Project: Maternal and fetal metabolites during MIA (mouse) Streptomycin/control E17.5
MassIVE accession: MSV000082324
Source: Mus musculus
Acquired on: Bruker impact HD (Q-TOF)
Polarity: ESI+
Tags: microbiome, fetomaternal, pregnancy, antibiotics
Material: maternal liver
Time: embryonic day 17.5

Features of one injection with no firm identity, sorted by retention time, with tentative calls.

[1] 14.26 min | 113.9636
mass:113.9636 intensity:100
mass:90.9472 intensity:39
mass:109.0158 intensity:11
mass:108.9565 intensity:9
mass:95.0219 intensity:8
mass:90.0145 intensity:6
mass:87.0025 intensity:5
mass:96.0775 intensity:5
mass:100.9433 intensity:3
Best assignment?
Reads as inorganic or metal-containing ion. (p = 0.80)

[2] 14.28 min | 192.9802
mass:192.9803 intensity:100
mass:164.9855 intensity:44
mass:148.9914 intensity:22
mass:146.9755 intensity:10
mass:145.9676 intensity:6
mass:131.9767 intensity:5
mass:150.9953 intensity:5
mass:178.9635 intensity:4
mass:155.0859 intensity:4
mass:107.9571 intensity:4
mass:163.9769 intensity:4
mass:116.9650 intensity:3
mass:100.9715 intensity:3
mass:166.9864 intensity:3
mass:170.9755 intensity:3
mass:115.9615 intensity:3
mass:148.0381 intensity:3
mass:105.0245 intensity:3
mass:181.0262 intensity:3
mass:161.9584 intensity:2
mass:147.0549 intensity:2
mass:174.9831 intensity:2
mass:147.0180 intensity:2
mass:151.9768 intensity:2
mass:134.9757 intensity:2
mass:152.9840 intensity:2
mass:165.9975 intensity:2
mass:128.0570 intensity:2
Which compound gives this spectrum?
Reads as inorganic or metal-containing ion. This scan alone may not settle the call. (p = 0.78)

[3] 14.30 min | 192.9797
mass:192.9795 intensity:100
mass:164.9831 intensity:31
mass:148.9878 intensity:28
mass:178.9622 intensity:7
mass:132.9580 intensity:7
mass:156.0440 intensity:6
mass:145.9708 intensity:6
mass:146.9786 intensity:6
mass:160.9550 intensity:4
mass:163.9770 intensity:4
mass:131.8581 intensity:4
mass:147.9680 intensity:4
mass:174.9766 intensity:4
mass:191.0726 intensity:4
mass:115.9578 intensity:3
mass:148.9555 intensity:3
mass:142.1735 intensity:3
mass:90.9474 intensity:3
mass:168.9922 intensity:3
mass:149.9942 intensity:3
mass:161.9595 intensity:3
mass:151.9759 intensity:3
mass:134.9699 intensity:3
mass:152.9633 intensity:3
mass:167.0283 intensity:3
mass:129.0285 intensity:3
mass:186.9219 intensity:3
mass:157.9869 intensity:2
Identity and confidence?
Reads as inorganic or metal-containing ion. This scan alone may not settle the call. (p = 0.78)

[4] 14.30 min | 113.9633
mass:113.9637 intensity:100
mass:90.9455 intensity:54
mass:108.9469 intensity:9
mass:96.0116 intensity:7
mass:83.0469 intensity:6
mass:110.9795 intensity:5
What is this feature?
Reads as iron adduct ion (FeC2H4NO+). This scan alone may not settle the call. (p = 0.94)

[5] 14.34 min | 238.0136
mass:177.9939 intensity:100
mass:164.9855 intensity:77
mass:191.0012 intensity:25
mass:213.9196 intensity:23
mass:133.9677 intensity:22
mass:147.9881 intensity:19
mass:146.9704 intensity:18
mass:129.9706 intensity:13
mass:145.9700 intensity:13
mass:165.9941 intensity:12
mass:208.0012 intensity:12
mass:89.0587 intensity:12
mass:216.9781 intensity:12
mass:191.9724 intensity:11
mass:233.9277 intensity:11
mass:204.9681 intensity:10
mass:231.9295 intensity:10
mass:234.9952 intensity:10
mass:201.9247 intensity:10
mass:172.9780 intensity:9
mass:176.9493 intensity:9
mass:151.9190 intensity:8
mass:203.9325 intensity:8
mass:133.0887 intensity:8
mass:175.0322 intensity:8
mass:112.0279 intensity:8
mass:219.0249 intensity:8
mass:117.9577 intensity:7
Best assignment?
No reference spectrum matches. Formula candidates: C5H8N3O6S+ (score 0.08, explains 70%). Mass differences fit C2H6O to 191.9724, C2H4O2 to 177.9939.

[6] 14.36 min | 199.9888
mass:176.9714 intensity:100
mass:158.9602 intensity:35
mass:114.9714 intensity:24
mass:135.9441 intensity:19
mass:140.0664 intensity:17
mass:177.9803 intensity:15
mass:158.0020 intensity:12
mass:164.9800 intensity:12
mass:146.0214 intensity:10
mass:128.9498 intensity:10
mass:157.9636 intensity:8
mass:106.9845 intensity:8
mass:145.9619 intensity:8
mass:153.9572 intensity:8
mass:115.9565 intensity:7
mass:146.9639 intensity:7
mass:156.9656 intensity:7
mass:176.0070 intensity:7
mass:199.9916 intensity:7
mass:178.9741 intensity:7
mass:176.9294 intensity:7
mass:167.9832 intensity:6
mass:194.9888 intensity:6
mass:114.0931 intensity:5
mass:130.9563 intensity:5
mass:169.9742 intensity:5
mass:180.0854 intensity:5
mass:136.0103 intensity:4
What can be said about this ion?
Reads as inorganic or metal-containing ion. This scan alone may not settle the call. (p = 0.78)

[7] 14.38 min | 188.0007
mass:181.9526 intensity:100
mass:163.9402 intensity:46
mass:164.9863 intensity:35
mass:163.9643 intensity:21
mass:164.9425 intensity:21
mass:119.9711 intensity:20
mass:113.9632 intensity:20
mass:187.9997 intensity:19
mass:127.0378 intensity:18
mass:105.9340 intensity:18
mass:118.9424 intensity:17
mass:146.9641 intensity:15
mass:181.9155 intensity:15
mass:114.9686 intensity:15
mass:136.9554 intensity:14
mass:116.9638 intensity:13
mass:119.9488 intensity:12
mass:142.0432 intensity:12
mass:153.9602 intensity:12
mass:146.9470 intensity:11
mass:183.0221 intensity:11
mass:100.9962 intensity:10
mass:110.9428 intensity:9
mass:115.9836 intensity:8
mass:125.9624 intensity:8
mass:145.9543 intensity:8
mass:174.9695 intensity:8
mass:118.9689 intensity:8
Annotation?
Reads as inorganic or metal-containing ion. This scan alone may not settle the call. (p = 0.78)

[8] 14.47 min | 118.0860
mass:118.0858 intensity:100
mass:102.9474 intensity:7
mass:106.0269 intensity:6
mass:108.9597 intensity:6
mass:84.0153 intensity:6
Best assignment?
Best ion formula, uncertain: C5H12NO2+.

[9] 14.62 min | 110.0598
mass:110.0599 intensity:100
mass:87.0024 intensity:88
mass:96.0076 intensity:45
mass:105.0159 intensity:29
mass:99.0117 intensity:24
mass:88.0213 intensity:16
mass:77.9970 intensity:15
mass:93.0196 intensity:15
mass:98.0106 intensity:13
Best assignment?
Best ion formula, uncertain: C6H8NO+. This scan alone may not settle the call. Much of the strong signal is not assigned to this ion.

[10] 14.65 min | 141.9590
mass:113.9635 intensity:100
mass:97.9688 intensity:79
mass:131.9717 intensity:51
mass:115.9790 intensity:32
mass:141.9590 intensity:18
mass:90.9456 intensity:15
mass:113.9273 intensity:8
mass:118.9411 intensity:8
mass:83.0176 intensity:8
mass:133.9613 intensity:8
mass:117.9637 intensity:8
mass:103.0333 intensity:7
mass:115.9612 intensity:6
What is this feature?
Reads as inorganic or metal-containing ion. (p = 0.80)

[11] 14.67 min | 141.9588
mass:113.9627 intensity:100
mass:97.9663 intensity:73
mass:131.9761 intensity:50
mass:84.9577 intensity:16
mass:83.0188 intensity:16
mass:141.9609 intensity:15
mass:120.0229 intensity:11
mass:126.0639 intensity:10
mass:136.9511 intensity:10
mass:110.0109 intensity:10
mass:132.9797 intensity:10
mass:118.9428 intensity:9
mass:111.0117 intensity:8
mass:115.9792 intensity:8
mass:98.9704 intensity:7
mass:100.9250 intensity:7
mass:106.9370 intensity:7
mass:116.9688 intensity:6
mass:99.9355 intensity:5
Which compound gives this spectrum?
Reads as inorganic or metal-containing ion. (p = 0.80)

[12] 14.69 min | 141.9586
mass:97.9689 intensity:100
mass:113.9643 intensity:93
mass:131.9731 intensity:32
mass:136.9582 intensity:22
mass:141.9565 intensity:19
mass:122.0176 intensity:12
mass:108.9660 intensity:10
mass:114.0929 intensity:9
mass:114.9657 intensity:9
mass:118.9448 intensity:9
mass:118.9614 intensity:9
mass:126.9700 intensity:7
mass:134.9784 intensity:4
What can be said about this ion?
Reads as inorganic or metal-containing ion. (p = 0.80)

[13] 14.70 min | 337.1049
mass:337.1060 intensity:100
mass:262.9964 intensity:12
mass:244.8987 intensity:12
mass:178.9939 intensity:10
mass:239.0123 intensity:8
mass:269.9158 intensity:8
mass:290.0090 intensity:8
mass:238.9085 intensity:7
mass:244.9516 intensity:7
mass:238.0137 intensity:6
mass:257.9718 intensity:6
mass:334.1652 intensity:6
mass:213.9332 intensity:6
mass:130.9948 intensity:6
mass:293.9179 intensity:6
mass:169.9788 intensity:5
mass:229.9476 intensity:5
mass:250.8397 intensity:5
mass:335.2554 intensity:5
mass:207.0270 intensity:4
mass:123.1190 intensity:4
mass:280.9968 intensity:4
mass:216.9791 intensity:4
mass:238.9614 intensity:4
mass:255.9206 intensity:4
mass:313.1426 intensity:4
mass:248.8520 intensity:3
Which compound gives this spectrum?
Best ion formula, uncertain: C18H18NaO5+. This ion alone may not settle the call.

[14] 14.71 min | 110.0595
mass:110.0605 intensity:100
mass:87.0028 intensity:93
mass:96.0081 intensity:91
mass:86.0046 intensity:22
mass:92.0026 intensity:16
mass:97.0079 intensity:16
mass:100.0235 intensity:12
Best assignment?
Best ion formula, uncertain: C6H8NO+. This scan alone may not settle the call. Much of the strong signal is not assigned to this ion.

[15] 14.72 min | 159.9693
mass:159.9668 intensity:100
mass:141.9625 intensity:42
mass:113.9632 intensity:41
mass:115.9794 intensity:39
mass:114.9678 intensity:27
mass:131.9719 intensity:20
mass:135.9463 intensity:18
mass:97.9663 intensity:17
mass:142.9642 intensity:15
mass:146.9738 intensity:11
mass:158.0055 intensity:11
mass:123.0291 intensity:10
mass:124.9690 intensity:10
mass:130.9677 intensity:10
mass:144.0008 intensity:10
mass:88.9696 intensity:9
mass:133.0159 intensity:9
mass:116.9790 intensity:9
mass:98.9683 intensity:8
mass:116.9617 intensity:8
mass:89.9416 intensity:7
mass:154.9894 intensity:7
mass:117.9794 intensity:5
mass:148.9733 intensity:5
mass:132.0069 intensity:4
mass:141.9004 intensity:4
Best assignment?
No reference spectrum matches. No formula scored well. Mass differences fit CO2 to 115.9794, CH2O2 to 113.9632.

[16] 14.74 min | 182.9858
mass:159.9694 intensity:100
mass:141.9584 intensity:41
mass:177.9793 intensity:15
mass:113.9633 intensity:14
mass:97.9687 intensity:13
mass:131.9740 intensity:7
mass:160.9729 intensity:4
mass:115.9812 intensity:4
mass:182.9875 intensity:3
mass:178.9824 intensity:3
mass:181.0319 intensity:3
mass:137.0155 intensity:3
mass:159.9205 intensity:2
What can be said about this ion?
Reads as inorganic or metal-containing ion. (p = 0.80)

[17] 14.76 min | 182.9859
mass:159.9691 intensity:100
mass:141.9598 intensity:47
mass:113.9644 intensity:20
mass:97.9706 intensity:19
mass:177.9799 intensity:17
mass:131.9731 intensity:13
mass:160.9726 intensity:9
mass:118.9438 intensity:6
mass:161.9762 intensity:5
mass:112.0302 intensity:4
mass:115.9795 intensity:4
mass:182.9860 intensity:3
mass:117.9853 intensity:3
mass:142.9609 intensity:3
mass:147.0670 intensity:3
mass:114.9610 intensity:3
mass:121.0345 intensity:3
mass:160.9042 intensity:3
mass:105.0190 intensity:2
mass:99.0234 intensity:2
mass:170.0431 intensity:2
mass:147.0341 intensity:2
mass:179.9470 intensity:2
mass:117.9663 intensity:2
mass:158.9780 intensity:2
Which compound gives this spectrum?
Reads as inorganic or metal-containing ion. (p = 0.80)

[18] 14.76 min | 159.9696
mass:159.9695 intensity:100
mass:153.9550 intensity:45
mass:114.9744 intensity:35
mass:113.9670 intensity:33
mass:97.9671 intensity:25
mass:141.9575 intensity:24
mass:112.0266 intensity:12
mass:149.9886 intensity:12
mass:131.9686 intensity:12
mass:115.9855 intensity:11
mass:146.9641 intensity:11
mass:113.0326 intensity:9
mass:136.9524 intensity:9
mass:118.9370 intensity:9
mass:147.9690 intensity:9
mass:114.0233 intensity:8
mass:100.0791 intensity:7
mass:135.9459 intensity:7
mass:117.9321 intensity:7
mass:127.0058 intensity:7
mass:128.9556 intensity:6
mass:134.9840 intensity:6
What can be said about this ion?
Best ion formula, uncertain: C4H2NO4S+. This scan alone may not settle the call.

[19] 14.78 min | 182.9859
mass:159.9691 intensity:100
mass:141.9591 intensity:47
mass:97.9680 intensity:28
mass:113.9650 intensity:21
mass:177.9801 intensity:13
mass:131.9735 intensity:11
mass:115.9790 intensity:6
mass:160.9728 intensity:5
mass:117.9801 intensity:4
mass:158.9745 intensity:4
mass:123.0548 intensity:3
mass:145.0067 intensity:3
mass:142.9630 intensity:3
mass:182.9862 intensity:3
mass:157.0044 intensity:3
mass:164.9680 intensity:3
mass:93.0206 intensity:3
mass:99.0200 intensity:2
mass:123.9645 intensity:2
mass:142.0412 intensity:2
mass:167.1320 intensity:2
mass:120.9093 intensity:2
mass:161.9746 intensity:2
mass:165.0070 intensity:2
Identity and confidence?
Reads as inorganic or metal-containing ion. (p = 0.80)
